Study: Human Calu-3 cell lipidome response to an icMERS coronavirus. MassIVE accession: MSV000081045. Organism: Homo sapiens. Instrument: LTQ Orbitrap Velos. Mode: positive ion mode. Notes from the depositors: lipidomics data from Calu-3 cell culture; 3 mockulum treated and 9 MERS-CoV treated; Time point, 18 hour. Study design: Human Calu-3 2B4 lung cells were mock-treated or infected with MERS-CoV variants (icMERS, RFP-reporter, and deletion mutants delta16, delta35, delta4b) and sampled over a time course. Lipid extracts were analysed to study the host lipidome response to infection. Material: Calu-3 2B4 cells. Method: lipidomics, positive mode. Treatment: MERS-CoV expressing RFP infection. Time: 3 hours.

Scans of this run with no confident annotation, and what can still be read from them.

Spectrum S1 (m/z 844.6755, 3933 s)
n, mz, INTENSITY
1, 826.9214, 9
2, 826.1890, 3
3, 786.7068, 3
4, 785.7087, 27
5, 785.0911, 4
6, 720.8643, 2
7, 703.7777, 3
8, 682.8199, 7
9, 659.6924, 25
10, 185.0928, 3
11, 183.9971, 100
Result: Ion formula probably C48H95NO8P+. This scan alone may not settle the call. Some main peaks are unassigned, so the spectrum may be mixed.

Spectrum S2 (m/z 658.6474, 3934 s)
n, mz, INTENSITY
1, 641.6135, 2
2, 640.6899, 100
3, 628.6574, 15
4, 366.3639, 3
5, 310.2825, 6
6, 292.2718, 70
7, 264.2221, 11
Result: Ion formula C44H84NO2+; adduct and structure open. This scan alone may not settle the call. Some main peaks are unassigned, so the spectrum may be mixed.

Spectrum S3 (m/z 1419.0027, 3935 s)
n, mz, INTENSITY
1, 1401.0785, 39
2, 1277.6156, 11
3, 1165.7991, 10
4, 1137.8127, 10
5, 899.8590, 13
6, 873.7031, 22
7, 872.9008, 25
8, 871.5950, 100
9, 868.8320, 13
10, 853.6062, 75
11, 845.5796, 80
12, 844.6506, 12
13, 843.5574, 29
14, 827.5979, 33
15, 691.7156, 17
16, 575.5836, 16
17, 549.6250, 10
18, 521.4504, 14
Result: Ion formula probably C77H146NO17P2+. Some main peaks are unassigned, so the spectrum may be mixed.

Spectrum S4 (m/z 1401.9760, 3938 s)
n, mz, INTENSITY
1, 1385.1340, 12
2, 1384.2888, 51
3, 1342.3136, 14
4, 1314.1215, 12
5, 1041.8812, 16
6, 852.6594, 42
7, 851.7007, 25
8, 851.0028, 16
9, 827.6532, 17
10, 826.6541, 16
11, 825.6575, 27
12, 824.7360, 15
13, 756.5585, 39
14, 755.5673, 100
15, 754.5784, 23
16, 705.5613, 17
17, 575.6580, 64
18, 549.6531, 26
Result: Ion formula probably C77H143O17P2+. This ion alone may not settle the call. Some main peaks are unassigned, so the spectrum may be mixed.

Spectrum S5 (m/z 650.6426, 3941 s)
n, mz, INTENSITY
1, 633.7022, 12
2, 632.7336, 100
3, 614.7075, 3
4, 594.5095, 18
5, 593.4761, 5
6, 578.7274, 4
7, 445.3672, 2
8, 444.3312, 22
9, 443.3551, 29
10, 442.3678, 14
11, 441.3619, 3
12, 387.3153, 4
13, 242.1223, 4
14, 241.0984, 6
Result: Ion formula C42H84NO3+; adduct and structure open. This scan alone may not settle the call.

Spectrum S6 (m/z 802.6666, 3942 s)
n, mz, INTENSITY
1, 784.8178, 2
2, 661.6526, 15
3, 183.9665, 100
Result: Ion formula probably C46H93NO7P+. This scan alone may not settle the call. Some main peaks are unassigned, so the spectrum may be mixed.

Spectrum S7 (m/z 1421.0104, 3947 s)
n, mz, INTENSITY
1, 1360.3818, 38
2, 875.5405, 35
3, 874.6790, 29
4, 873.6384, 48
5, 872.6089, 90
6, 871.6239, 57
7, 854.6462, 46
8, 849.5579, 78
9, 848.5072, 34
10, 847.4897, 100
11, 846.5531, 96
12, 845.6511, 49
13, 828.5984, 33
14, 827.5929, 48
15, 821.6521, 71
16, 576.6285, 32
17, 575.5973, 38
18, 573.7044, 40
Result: Ion formula probably C77H146NO17P2+. The selected precursor is its M+2 isotope peak.

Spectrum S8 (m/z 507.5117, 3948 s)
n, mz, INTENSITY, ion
1, 507.5143, 100, C34H67O2+ precursor
2, 454.4709, 10, 
3, 453.4671, 49, C30H61O2+
4, 433.4406, 3, C30H57O+
5, 181.1589, 3, C12H21O+
6, 167.1433, 3, C11H19O+
7, 163.1484, 3, C12H19+
8, 153.1277, 4, C10H17O+
9, 149.1327, 4, C11H17+
10, 139.1120, 4, C9H15O+
11, 137.1327, 4, C10H17+
12, 135.1170, 4, C10H15+
13, 125.0962, 3, C8H13O+
14, 123.1169, 7, C9H15+
15, 111.1168, 7, C8H15+
16, 109.1012, 10, C8H13+
17, 97.1011, 11, C7H13+
18, 95.0854, 13, C7H11+
Result: Ion formula probably C34H67O2+. Confidence 0.52.
